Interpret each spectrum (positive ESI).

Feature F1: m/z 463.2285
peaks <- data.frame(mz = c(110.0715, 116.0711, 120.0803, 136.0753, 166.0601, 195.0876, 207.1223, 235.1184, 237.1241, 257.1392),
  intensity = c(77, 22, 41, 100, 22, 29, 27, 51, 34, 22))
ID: Low-mass fragments fit 120.0803 C8H10N+, 116.0711 C5H10NO2+. Formula: undetermined. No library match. Elutes at 4.3 min.

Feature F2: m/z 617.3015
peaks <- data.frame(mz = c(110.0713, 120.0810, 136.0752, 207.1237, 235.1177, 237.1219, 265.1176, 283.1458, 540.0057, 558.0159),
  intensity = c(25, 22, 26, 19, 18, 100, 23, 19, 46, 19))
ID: Low-mass fragments fit 120.0810 C8H10N+. Formula: undetermined. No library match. Elutes at 4.3 min.

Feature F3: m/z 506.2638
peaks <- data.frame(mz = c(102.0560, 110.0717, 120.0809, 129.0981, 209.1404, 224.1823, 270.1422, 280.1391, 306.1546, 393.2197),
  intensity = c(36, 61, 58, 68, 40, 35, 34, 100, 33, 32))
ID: Low-mass fragments fit 120.0809 C8H10N+, 102.0560 C4H8NO2+. Formula: undetermined. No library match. Elutes at 4.5 min.

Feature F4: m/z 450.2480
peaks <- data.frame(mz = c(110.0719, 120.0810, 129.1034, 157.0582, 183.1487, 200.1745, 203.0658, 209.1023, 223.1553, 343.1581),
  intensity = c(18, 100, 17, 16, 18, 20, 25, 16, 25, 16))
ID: Low-mass fragments fit 120.0810 C8H10N+. Formula: undetermined. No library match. Elutes at 4.6 min.

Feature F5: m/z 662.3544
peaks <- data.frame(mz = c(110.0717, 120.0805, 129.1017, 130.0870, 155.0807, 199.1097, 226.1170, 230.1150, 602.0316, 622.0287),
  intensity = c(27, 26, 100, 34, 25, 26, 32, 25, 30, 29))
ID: Low-mass fragments fit 130.0870 C6H12NO2+, 120.0805 C8H10N+. Formula: undetermined. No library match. Elutes at 4.6 min.

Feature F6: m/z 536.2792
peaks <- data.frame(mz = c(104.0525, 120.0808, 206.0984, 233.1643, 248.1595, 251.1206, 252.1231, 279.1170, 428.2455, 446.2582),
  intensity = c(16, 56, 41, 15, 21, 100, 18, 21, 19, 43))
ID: Low-mass fragments fit 120.0808 C8H10N+. Formula: undetermined. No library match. Elutes at 4.7 min.

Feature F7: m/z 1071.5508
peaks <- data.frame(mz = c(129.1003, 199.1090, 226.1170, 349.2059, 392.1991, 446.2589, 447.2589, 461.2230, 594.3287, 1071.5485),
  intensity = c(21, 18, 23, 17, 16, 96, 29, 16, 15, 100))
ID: Ion formula probably C51H79N10O13S+. A better scan would help confirm this. Estimated probability 0.73. Elutes at 4.7 min.

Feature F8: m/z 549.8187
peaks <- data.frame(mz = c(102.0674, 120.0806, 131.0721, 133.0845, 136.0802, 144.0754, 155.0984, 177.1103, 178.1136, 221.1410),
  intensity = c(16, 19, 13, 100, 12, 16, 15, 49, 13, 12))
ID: Low-mass fragments fit 144.0754 C5H10N3O2+, 120.0806 C8H10N+. Formula: undetermined. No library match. Elutes at 4.9 min.

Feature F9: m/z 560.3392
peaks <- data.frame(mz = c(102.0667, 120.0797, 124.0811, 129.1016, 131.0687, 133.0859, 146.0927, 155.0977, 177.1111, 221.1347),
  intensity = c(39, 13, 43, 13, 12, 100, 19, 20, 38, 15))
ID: Formula: undetermined. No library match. Elutes at 4.9 min.

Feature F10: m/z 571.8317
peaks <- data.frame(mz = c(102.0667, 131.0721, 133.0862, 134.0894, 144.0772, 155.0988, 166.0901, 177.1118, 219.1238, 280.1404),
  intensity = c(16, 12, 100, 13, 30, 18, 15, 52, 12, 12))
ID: Formula: undetermined. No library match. Elutes at 5.0 min.

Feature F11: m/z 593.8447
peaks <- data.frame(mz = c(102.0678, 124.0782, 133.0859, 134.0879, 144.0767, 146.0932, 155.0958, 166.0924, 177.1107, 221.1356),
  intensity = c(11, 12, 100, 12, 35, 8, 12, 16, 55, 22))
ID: Formula: undetermined. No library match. Elutes at 5.0 min.

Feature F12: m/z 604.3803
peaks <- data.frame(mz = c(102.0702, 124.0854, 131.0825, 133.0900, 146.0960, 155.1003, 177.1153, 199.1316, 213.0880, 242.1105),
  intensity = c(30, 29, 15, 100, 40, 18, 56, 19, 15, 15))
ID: Low-mass fragments fit 146.0960 C10H12N+. Formula: undetermined. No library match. Elutes at 5.1 min.

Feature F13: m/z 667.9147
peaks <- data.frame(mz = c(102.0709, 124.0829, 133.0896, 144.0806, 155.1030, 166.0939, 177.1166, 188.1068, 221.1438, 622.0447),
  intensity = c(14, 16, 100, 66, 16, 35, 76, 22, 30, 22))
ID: Low-mass fragments fit 144.0806 C10H10N+. Formula: undetermined. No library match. Elutes at 5.2 min.

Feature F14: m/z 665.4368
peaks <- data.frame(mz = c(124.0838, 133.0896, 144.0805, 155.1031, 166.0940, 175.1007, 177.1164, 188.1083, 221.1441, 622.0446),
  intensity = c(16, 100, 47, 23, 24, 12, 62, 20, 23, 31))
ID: Low-mass fragments fit 144.0805 C10H10N+. Formula: undetermined. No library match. Elutes at 5.2 min.

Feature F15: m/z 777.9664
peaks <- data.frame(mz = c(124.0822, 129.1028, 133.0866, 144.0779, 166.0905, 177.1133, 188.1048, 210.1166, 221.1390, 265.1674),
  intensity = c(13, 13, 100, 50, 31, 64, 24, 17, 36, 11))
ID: Low-mass fragments fit 129.1028 C6H13N2O+. Formula: undetermined. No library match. Elutes at 5.4 min.

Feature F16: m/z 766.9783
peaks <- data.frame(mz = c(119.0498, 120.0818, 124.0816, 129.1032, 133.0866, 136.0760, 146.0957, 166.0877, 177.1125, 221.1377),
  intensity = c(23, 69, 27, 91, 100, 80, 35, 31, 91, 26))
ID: Low-mass fragments fit 146.0957 C10H12N+, 136.0760 C8H10NO+, 129.1032 C6H13N2O+. Formula: undetermined. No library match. Elutes at 5.4 min.

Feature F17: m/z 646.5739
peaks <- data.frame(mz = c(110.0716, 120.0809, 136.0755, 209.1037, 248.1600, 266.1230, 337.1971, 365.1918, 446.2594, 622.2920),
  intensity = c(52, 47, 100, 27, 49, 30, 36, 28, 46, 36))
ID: Low-mass fragments fit 120.0809 C8H10N+. Formula: undetermined. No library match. Elutes at 5.5 min.

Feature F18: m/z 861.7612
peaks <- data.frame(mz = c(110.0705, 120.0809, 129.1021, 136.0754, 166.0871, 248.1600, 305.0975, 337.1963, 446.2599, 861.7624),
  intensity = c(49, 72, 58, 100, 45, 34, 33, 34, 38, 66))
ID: Low-mass fragments fit 120.0809 C8H10N+. Formula: undetermined. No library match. Elutes at 5.5 min.

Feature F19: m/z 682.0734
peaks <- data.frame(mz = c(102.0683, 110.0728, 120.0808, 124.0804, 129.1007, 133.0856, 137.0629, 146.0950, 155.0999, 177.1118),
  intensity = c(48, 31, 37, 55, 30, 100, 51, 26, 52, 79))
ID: Low-mass fragments fit 120.0808 C8H10N+. Formula: undetermined. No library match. Elutes at 5.7 min.

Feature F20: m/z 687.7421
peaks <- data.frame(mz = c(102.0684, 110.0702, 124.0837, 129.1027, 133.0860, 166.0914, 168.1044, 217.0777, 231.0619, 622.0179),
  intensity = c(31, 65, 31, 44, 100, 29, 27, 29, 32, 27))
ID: Low-mass fragments fit 129.1027 C6H13N2O+. Formula: undetermined. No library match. Elutes at 5.8 min.

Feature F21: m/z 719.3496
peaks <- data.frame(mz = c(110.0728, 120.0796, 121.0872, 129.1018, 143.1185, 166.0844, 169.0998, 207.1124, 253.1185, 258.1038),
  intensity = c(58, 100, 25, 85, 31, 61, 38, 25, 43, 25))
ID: Low-mass fragments fit 143.1185 C7H15N2O+. Formula: undetermined. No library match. Elutes at 6.0 min.

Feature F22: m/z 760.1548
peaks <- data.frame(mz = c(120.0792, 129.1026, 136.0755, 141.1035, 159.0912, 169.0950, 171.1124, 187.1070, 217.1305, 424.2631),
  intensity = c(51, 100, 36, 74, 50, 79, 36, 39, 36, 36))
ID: Low-mass fragments fit 129.1026 C6H13N2O+. Formula: undetermined. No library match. Elutes at 6.2 min.

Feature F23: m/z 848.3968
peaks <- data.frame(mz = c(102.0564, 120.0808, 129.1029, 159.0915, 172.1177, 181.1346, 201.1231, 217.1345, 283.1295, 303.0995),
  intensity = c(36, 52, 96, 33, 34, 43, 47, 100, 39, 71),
  assignment = c(NA, "C8H10N+", "C6H13N2O+", "C10H11N2+", "C6H14N5O+", NA, "C9H17N2O3+", "C13H17N2O+", NA, NA))
ID: Ion formula probably C46H54N7O9+. Estimated probability 0.54. Elutes at 6.3 min.

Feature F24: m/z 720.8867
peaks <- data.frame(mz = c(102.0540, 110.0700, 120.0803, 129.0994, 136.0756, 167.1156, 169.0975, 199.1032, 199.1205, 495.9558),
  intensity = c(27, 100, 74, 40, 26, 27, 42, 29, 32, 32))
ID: Low-mass fragments fit 120.0803 C8H10N+, 102.0540 C4H8NO2+. Formula: undetermined. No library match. Elutes at 6.4 min.

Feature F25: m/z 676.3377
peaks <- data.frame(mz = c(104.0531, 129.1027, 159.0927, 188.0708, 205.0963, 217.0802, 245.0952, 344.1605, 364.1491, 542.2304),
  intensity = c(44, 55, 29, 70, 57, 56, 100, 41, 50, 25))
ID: Low-mass fragments fit 129.1027 C6H13N2O+. Formula: undetermined. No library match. Elutes at 6.4 min.

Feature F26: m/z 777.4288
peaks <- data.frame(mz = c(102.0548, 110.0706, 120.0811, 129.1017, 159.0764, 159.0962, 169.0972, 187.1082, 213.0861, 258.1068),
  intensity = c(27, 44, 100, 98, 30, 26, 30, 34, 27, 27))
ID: Low-mass fragments fit 120.0811 C8H10N+, 102.0548 C4H8NO2+. Formula: undetermined. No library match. Elutes at 6.4 min.

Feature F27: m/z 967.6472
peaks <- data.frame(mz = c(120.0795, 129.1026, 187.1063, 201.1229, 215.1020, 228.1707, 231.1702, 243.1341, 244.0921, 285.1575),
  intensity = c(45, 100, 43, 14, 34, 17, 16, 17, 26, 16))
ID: Low-mass fragments fit 129.1026 C6H13N2O+. Formula: undetermined. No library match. Elutes at 6.5 min.

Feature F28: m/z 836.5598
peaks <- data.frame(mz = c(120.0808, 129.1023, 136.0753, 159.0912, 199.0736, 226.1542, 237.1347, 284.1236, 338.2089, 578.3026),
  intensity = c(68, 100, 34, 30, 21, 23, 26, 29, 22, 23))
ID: Low-mass fragments fit 120.0808 C8H10N+. Formula: undetermined. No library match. Elutes at 6.5 min.

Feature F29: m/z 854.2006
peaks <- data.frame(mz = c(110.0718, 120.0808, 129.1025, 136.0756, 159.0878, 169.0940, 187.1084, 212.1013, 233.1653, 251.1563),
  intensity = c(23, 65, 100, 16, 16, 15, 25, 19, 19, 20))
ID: Low-mass fragments fit 120.0808 C8H10N+. Formula: undetermined. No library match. Elutes at 6.5 min.

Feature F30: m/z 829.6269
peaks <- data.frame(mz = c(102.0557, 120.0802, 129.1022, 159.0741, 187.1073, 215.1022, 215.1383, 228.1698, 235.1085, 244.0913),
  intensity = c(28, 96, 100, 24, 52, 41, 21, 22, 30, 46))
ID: Low-mass fragments fit 120.0802 C8H10N+, 102.0557 C4H8NO2+. Formula: undetermined. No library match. Elutes at 6.6 min.

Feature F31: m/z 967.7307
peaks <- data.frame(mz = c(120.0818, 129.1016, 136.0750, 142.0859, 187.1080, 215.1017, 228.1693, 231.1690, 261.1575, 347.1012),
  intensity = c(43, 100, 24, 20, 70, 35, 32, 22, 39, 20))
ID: Formula: undetermined. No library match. Elutes at 6.6 min.

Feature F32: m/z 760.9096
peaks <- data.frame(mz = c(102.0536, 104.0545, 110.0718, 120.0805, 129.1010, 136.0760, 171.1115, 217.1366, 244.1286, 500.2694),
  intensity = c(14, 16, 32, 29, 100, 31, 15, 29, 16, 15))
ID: Low-mass fragments fit 120.0805 C8H10N+, 102.0536 C4H8NO2+. Formula: undetermined. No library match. Elutes at 6.6 min.

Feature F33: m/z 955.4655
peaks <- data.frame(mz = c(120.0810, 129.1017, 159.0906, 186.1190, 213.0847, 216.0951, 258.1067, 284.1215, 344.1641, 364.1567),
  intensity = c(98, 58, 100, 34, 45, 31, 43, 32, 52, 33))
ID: Low-mass fragments fit 120.0810 C8H10N+. Formula: undetermined. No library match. Elutes at 6.7 min.

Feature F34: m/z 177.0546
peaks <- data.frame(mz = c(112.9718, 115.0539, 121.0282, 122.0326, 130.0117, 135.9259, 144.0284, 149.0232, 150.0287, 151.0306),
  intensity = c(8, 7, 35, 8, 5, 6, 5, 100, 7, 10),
  assignment = c(NA, "C9H7+", "C7H5O2+", NA, NA, NA, NA, "C8H5O3+", NA, NA))
ID: Likely formula C10H8O3 ([M+H]+, ion C10H9O3+). Estimated probability 0.85. Elutes at 6.7 min.

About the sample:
Source: Homo sapiens
Acquired on: maXis
Preparation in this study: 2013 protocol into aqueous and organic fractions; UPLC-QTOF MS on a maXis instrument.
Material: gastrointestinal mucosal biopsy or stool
Method: aqueous extract, maXis
Data set: Human dataset
Tags: Human, Gastrointestinal tract
